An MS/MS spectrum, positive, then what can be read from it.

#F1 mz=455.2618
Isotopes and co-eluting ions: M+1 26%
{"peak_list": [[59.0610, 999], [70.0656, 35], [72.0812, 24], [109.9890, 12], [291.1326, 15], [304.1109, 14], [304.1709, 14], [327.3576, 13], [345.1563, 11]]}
Candidate ion formulas, none certain: C20H35N6O6+, score 0.21. Small ions: 59.0610 C2H7N2+. Elutes at 2.2 min. CE 57.

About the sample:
Mass spectrometer: Thermo Q Exactive HF hybrid Orbitrap
Medium: Brain Heart Infusion
Material: bacterial growth medium
Dose: 20 µM
Run type: medium control
Treatment: Palonosetronhydrochloride
This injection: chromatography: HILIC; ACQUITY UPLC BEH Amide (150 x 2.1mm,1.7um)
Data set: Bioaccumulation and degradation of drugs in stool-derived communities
